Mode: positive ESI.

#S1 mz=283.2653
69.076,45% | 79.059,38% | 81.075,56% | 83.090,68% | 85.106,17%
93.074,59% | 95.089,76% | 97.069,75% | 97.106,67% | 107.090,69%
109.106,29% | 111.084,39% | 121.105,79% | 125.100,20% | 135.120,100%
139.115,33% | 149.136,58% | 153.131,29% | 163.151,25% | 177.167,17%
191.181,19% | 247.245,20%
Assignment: Best ion formula, uncertain: C18H35O2+. This scan alone may not settle the call. Much of the strong signal is not assigned to this ion. Elutes at 434 s.

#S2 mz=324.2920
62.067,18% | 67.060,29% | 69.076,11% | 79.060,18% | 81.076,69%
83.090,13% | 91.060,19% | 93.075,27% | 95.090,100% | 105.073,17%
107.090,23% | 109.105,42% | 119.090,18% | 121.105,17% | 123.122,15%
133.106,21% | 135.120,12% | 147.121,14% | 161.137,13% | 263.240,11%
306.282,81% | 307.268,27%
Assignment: The ion is C20H38NO2+. This scan alone may not settle the call. Much of the strong signal is not assigned to this ion. Elutes at 436 s.

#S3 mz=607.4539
89.065,1% | 131.074,2% | 163.076,1% | 165.094,9% | 233.177,1%
293.210,4% [C16H30NaO3+] | 306.076,1% | 337.174,1% | 337.237,29% [C18H34NaO4+] | 338.240,7%
339.237,1% | 341.126,1% | 355.236,1% | 605.371,5% | 605.876,2%
607.455,100% [precursor]
Assignment: Best ion formula, uncertain: C34H64NaO7+. Elutes at 448 s.

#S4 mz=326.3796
81.075,2% | 95.091,2% | 109.105,2% | 184.208,2% [C12H26N+] | 186.225,22% [C12H28N+]
306.282,1% | 326.380,100% [precursor]
Assignment: [M]+ of C22H48N; a weak lead is Didecyl-dimethylammonium, CCCCCCCCCC[N+](C)(C)CCCCCCCCCC or something close to it. Elutes at 449 s.
Ranked candidates for C22H48N [M]+: Didecyl-dimethylammonium, CCCCCCCCCC[N+](C)(C)CCCCCCCCCC: 55%; other: 45%

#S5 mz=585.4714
95.089,11% | 109.105,11% | 121.105,8% | 123.121,7% | 131.076,6%
135.120,7% | 137.135,10% [C10H17+] | 147.120,9% | 161.134,7% [C12H17+] | 217.196,7% [C16H25+]
235.209,8% [C16H27O+] | 243.213,9% [C18H27+] | 253.217,9% [C16H29O2+] | 261.223,20% [C18H29O+] | 262.226,8%
279.234,100% [C18H31O2+] | 280.238,23% | 297.244,19% [C18H33O3+] | 298.245,7% | 567.462,7% [C34H63O6+ (loss of H2O)]
583.355,11% | 583.862,6%
Assignment: Best ion formula, uncertain: C34H65O7+. Elutes at 449 s.

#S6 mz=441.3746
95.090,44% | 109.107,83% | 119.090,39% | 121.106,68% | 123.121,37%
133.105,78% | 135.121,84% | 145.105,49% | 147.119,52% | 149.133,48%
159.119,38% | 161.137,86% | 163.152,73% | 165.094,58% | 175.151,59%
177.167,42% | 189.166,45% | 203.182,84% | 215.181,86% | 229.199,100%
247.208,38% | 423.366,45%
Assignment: The ion is C30H49O2+. This scan alone may not settle the call. Much of the strong signal is not assigned to this ion. Elutes at 452 s.

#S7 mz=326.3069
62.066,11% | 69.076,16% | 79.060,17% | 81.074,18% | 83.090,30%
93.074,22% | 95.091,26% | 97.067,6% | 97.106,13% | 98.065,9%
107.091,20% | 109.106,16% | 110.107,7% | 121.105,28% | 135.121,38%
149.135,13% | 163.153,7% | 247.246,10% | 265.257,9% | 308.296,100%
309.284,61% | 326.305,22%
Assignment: C20H40NO2+; most likely C20H39NO2 as [M+H]+. No structure assigned. Much of the strong signal is not assigned to this ion. Elutes at 463 s.

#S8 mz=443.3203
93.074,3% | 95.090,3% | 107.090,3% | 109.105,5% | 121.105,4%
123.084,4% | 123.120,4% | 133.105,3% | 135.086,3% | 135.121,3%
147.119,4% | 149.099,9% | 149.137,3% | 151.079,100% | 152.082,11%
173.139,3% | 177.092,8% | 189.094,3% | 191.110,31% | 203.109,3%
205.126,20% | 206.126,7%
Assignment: Best ion formula, uncertain: C28H43O4+. This scan alone may not settle the call. Much of the strong signal is not assigned to this ion. Elutes at 470 s.

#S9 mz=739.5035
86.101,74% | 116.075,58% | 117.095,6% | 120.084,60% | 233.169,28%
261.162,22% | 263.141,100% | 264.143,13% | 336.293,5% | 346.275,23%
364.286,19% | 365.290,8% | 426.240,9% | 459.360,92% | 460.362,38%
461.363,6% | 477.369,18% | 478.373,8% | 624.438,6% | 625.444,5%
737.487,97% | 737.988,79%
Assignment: The ion is C42H67N4O7+. This scan alone may not settle the call. Elutes at 472 s.

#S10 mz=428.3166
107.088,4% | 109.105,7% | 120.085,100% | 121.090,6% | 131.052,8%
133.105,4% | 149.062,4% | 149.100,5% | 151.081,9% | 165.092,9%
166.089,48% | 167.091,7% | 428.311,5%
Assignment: Best ion formula, uncertain: C27H42NO3+. This scan alone may not settle the call. Much of the strong signal is not assigned to this ion. Elutes at 484 s.

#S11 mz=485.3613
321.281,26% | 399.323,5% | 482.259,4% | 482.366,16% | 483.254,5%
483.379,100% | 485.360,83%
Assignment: The ion is C29H50NaO4+. This ion alone may not settle the call. Elutes at 486 s.

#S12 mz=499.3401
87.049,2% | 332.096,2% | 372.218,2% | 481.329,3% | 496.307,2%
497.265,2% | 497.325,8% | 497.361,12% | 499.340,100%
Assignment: C29H48NaO5+; most likely C29H48O5 as [M+Na]+. No structure assigned. Elutes at 487 s.

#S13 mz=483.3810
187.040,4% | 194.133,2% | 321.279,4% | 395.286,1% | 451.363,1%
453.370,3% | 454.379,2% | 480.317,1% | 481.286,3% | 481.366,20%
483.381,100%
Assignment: Best ion formula, uncertain: C30H52NaO3+. This scan alone may not settle the call. Elutes at 490 s.

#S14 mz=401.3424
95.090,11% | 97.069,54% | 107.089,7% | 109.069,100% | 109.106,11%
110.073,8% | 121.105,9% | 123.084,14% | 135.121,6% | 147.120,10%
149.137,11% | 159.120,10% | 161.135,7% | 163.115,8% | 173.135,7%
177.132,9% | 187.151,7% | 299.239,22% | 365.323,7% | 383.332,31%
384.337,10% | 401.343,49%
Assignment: C27H45O2+; most likely C27H44O2 as [M+H]+. No structure assigned. Much of the strong signal is not assigned to this ion. Elutes at 490 s.

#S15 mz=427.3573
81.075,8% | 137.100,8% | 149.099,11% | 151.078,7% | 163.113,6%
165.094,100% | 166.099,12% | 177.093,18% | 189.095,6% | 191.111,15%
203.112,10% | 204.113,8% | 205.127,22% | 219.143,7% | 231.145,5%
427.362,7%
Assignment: The ion is C29H47O2+. This scan alone may not settle the call. Much of the strong signal is not assigned to this ion. Elutes at 498 s.

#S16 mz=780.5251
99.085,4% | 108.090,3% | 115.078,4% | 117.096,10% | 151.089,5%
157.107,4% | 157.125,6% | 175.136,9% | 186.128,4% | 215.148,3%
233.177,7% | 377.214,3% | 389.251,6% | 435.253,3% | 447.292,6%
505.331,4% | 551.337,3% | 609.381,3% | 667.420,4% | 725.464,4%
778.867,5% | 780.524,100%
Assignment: Not annotated. Elutes at 514 s.

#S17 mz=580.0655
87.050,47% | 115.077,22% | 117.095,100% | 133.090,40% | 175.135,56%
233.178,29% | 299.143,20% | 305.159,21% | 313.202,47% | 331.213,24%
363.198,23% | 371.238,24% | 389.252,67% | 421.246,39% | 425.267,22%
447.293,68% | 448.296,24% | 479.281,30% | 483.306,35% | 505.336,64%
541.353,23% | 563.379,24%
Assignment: Not annotated. Elutes at 533 s.

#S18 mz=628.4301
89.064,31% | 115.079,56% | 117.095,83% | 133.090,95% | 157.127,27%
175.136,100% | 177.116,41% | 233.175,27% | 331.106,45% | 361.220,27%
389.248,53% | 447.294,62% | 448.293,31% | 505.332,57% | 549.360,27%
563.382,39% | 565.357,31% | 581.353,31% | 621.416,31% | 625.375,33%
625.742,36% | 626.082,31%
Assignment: Likely siloxane background ion. This scan alone may not settle the call. Elutes at 538 s.

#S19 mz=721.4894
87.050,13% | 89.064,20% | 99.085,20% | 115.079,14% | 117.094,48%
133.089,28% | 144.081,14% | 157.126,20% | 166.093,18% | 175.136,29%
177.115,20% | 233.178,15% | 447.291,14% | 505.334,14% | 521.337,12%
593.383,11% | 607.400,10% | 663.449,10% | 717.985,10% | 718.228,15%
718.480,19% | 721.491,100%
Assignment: Best ion formula, uncertain: C39H70NaO10+. This spectrum alone may not be enough to confirm it. Much of the strong signal is not assigned to this ion. Elutes at 540 s.

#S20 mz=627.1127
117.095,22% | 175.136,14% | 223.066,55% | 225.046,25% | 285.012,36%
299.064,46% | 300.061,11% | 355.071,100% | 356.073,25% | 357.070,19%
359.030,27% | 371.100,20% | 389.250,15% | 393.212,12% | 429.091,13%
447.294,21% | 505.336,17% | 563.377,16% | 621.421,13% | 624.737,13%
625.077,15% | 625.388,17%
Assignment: Likely siloxane background ion. Elutes at 541 s.

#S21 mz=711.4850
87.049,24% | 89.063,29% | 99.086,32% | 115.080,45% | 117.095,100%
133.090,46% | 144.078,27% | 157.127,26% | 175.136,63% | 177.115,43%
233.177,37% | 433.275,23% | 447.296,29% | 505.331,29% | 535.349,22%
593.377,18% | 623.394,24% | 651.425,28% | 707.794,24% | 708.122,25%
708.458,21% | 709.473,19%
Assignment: No annotation. Elutes at 554 s.

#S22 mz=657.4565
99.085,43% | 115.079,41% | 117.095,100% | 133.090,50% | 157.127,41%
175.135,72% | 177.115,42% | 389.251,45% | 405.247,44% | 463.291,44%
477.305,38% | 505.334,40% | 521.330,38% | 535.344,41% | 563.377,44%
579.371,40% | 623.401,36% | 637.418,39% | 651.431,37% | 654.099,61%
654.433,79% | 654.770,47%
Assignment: Best ion formula, uncertain: C34H66NaO10+. This spectrum alone may not be enough to confirm it. Much of the strong signal is not assigned to this ion. Elutes at 572 s.

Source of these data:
Species: Mus musculus
Instrument: impact
Study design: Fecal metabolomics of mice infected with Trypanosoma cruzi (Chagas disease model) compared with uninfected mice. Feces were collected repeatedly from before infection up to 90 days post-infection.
Sample metadata: health: healthy; infection phase: post; latitude and longitude as deposited: 32.84 N, 117.26 W; method: LC-MS C18 positive ESI, maXis Impact; time: day 64 post-infection; material: feces; extract: 50% methanol; treatment: uninfected control
MassIVE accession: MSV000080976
